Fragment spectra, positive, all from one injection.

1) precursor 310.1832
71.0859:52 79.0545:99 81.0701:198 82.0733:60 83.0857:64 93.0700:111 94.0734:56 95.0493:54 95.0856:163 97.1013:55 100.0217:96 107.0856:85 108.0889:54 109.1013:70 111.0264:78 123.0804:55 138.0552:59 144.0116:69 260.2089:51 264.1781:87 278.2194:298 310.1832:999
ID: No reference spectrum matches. No confident formula. Precursor loses CH2O2 to 264.1781. Low-mass fragments fit 138.0552 C7H8NO2+, 109.1013 C8H13+, 107.0856 C8H11+, 97.1013 C7H13+, 95.0856 C7H11+, 95.0493 C6H7O+, 93.0700 C7H9+, 83.0857 C6H11+, 81.0701 C6H9+, 79.0545 C6H7+, 71.0859 C5H11+. RT = 650 s

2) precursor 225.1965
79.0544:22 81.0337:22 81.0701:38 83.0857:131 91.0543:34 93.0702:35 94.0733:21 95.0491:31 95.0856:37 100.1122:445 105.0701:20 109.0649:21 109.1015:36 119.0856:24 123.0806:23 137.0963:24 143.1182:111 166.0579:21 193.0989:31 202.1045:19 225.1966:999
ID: [M+H]+ of C13H24N2O; best candidate, uncertain: Dicyclohexylurea, O=C(NC1CCCCC1)NC1CCCCC1. Estimated probability 0.68. RT = 656 s.
Peak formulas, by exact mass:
79.0544 = C6H7+
81.0337 = C5H5O+
81.0701 = C6H9+
83.0857 = C6H11+
91.0543 = C7H7+
93.0702 = C7H9+
95.0491 = C6H7O+
95.0856 = C7H11+
100.1122 = C6H14N+
105.0701 = C8H9+
109.0649 = C7H9O+
109.1015 = C8H13+
119.0856 = C9H11+
123.0806 = C8H11O+
137.0963 = C9H13O+ loss of C4H12N2
143.1182 = C7H15N2O+ loss of C6H10
225.1966 = C13H25N2O+ (precursor)
Candidates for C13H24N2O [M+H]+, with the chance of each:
Dicyclohexylurea, O=C(NC1CCCCC1)NC1CCCCC1 (68%)
not listed (32%)

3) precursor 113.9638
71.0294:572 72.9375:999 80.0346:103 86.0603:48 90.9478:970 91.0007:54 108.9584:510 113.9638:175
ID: Reads as iron adduct ion (FeC2H4NO+). Estimated probability 0.97. RT = 657 s

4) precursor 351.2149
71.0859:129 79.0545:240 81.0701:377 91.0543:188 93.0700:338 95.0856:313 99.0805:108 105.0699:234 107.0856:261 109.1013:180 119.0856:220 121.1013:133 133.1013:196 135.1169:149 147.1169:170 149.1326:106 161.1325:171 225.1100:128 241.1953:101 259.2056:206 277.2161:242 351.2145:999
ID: Ion formula probably C18H32NaO5+. Estimated probability 0.58. RT = 658 s.
Peak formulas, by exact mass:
71.0859 = C5H11+
79.0545 = C6H7+
81.0701 = C6H9+
91.0543 = C7H7+
93.0700 = C7H9+
95.0856 = C7H11+
99.0805 = C6H11O+
105.0699 = C8H9+
107.0856 = C8H11+
109.1013 = C8H13+
119.0856 = C9H11+
121.1013 = C9H13+
133.1013 = C10H13+
135.1169 = C10H15+
147.1169 = C11H15+
149.1326 = C11H17+
161.1325 = C12H17+
225.1100 = C10H18NaO4+
259.2056 = C18H27O+ loss of H5NaO4
277.2161 = C18H29O2+ loss of H3NaO3
351.2145 = C18H32NaO5+ (precursor)

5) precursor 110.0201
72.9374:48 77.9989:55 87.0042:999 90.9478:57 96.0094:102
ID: Reads as magnesium adduct ion (MgC2H4N3O+). Estimated probability 0.92. RT = 660 s

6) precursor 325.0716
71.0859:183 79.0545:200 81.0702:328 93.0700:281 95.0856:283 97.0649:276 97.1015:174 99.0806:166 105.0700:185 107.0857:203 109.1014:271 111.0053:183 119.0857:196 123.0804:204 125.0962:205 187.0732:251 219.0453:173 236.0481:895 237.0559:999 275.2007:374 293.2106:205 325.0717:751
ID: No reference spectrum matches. No confident formula. Low-mass fragments fit 119.0857 C9H11+, 109.1014 C8H13+, 107.0857 C8H11+, 105.0700 C8H9+, 99.0806 C6H11O+, 97.1015 C7H13+, 97.0649 C6H9O+, 95.0856 C7H11+, 93.0700 C7H9+, 81.0702 C6H9+, 79.0545 C6H7+, 71.0859 C5H11+. RT = 664 s

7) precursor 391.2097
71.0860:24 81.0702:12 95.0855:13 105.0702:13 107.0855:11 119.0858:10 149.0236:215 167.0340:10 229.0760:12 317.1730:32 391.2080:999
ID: Ion formula probably C20H32NaO6+. Estimated probability 0.67. RT = 669 s.
Peak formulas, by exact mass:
71.0860 = C5H11+
81.0702 = C6H9+
95.0855 = C7H11+
105.0702 = C8H9+
107.0855 = C8H11+
119.0858 = C9H11+
149.0236 = C8H5O3+
167.0340 = C8H7O4+
317.1730 = C17H26NaO4+ loss of C3H6O2
391.2080 = C20H32NaO6+ (precursor)

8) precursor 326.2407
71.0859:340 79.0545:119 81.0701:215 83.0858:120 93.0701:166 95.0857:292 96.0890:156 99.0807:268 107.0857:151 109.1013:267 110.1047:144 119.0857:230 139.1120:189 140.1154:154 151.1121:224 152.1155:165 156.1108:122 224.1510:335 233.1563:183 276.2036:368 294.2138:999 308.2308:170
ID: Composition C19H33O4+; not identified further. The selected precursor is its M+1 isotope peak. RT = 669 s

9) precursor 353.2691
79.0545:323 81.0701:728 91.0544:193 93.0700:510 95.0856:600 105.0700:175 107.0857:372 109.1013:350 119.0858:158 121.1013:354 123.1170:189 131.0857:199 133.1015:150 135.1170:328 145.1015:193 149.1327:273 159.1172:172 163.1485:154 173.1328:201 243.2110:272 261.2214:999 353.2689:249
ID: A weak lead: MG 18:3, C21H36O4, [M+H]+. Estimated probability 0.57. RT = 674 s.
Peak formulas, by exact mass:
79.0545 = C6H7+
81.0701 = C6H9+
91.0544 = C7H7+
93.0700 = C7H9+
95.0856 = C7H11+
105.0700 = C8H9+
107.0857 = C8H11+
109.1013 = C8H13+
119.0858 = C9H11+
121.1013 = C9H13+
123.1170 = C9H15+
131.0857 = C10H11+
133.1015 = C10H13+
135.1170 = C10H15+
145.1015 = C11H13+
149.1327 = C11H17+
159.1172 = C12H15+
163.1485 = C12H19+
173.1328 = C13H17+
243.2110 = C18H27+
261.2214 = C18H29O+ loss of C3H8O3
353.2689 = C21H37O4+ (precursor)

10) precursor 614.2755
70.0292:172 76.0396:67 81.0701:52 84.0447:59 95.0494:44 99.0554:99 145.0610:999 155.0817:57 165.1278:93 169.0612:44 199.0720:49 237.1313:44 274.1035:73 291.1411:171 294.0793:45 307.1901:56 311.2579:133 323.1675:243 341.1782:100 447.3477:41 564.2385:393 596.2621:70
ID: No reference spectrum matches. No confident formula. Low-mass fragments fit 165.1278 C11H17O+, 155.0817 C7H11N2O2+, 145.0610 C5H9N2O3+, 99.0554 C4H7N2O+, 84.0447 C4H6NO+, 81.0701 C6H9+, 76.0396 C2H6NO2+, 70.0292 C3H4NO+. RT = 677 s

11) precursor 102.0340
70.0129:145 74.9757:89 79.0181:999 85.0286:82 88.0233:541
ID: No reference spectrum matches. No confident formula. RT = 678 s

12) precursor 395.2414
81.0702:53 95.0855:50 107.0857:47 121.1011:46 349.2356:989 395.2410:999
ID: Ion formula probably C20H36NaO6+. Estimated probability 0.62. RT = 680 s.
Peak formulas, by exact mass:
81.0702 = C6H9+
95.0855 = C7H11+
107.0857 = C8H11+
121.1011 = C9H13+
349.2356 = C19H34NaO4+ loss of CH2O2
395.2410 = C20H36NaO6+ (precursor)

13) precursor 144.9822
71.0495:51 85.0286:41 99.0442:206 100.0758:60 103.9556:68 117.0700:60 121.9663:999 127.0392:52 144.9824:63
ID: Reads as inorganic or metal-containing ion. A better scan would help confirm this. Estimated probability 0.78. RT = 680 s

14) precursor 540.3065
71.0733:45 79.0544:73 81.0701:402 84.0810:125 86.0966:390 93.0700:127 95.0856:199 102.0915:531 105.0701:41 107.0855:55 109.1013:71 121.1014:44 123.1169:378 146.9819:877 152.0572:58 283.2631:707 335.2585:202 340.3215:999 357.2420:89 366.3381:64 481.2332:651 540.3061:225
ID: Probably LPC 18:3, C26H48NO7P, as [M+Na]+. Estimated probability 0.77. RT = 685 s.
Peak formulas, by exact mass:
79.0544 = C6H7+
81.0701 = C6H9+
84.0810 = C5H10N+
86.0966 = C5H12N+
93.0700 = C7H9+
95.0856 = C7H11+
102.0915 = C5H12NO+
105.0701 = C8H9+
107.0855 = C8H11+
109.1013 = C8H13+
121.1014 = C9H13+
123.1169 = C9H15+
146.9819 = C2H5NaO4P+
283.2631 = C18H35O2+
335.2585 = C21H35O3+
340.3215 = C21H42NO2+
366.3381 = C23H44NO2+
481.2332 = C23H39NaO7P+ loss of C3H9N
540.3061 = C26H48NNaO7P+ (precursor)

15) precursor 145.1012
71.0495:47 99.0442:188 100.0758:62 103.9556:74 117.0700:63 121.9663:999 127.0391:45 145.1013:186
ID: Composition C11H13+; not identified further. Possibly formed in the source. Much of the strong signal is not assigned to this ion. RT = 686 s

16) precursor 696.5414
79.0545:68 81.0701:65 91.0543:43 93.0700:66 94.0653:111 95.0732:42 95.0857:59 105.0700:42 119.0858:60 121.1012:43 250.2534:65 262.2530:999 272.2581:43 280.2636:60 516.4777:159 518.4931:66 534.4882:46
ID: A weak lead: HexCer 34:3;O2, C40H73NO8, [M+H]+. Estimated probability 0.56. RT = 689 s.
Peak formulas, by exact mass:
79.0545 = C6H7+
81.0701 = C6H9+
91.0543 = C7H7+
93.0700 = C7H9+
94.0653 = C6H8N+
95.0857 = C7H11+
105.0700 = C8H9+
119.0858 = C9H11+
121.1012 = C9H13+
250.2534 = C17H32N+
262.2530 = C18H32N+
272.2581 = C16H34NO2+
280.2636 = C18H34NO+
516.4777 = C34H62NO2+
518.4931 = C34H64NO2+
534.4882 = C34H64NO3+

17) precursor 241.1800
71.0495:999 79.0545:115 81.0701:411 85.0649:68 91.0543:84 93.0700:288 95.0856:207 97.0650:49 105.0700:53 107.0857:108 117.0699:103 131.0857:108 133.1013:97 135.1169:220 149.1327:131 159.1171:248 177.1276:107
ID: C14H25O3+; most likely C14H24O3 as [M+H]+. No structure assigned. Estimated probability 0.87. RT = 695 s.
Peak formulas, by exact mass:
71.0495 = C4H7O+
79.0545 = C6H7+
81.0701 = C6H9+
85.0649 = C5H9O+
91.0543 = C7H7+
93.0700 = C7H9+
95.0856 = C7H11+
97.0650 = C6H9O+
105.0700 = C8H9+
107.0857 = C8H11+
117.0699 = C9H9+
131.0857 = C10H11+
135.1169 = C10H15+
149.1327 = C11H17+ loss of C3H8O3
159.1171 = C12H15+ loss of C2H10O3
177.1276 = C12H17O+ loss of C2H8O2
Candidates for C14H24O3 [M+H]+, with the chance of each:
methyl 12-methoxydodeca-9,11-dienoate, COC=CC=CCCCCCCCC(=O)OC (21%)
not listed (79%)

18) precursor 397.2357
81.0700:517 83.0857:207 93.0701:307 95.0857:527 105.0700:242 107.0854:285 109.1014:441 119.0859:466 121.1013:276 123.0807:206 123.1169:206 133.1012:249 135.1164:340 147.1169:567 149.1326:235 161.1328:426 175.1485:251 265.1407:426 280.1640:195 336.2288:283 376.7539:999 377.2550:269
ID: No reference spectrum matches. No confident formula. Low-mass fragments fit 161.1328 C12H17+, 149.1326 C11H17+, 147.1169 C11H15+, 135.1164 C10H15+, 133.1012 C10H13+, 123.1169 C9H15+, 123.0807 C8H11O+, 121.1013 C9H13+, 119.0859 C9H11+, 109.1014 C8H13+, 107.0854 C8H11+, 105.0700 C8H9+, 95.0857 C7H11+, 93.0701 C7H9+, 83.0857 C6H11+, 81.0700 C6H9+. RT = 698 s

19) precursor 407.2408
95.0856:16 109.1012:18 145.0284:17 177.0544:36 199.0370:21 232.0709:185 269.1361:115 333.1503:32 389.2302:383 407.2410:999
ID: C21H36NaO6+; most likely C21H36O6 as [M+Na]+. No structure assigned. Estimated probability 0.89. RT = 698 s.
Peak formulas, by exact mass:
95.0856 = C7H11+
109.1012 = C8H13+
145.0284 = C9H5O2+
177.0544 = C10H9O3+
269.1361 = C12H22NaO5+
389.2302 = C21H34NaO5+ loss of H2O
407.2410 = C21H36NaO6+ (precursor)

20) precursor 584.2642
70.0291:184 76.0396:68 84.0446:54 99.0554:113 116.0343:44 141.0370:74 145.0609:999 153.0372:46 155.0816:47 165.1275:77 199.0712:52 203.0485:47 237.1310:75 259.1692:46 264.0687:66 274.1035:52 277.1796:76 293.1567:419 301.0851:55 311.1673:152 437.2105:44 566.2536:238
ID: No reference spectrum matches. No confident formula. Precursor loses H2O to 566.2536. Low-mass fragments fit 145.0609 C5H9N2O3+, 99.0554 C4H7N2O+, 84.0446 C4H6NO+, 76.0396 C2H6NO2+, 70.0291 C3H4NO+. RT = 699 s

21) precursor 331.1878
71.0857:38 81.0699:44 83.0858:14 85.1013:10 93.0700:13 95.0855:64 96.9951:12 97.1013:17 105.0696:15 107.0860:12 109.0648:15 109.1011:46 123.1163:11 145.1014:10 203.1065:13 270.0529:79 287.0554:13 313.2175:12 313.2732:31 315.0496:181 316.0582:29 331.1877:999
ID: Ion formula probably C18H28NaO4+. RT = 701 s

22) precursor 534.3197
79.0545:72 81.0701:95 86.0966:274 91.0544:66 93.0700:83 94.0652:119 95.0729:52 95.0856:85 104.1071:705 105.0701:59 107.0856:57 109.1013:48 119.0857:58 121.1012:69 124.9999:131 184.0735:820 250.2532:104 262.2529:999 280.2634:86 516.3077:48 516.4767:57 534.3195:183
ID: Probably PC 18:2, C26H48NO8P, as [M+H]+. Estimated probability 0.75. RT = 702 s.
Peak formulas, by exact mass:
79.0545 = C6H7+
81.0701 = C6H9+
86.0966 = C5H12N+
91.0544 = C7H7+
93.0700 = C7H9+
94.0652 = C6H8N+
95.0856 = C7H11+
104.1071 = C5H14NO+
105.0701 = C8H9+
107.0856 = C8H11+
109.1013 = C8H13+
119.0857 = C9H11+
121.1012 = C9H13+
124.9999 = C2H6O4P+
184.0735 = C5H15NO4P+
250.2532 = C17H32N+
262.2529 = C18H32N+
280.2634 = C18H34NO+
516.3077 = C26H47NO7P+ loss of H2O
534.3195 = C26H49NO8P+ (precursor)

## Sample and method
Organism: Solanum lycopersicum
MS platform: Q Exactive
Study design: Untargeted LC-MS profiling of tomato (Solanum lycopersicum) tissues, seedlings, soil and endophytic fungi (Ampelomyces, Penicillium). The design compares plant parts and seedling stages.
Extract: methanol-water (1:1)
Material: Mesocarp
Method: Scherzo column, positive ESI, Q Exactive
Dataset: Tomato Endophyte Positive Mode
Keywords: Tomato, Endophyte
MassIVE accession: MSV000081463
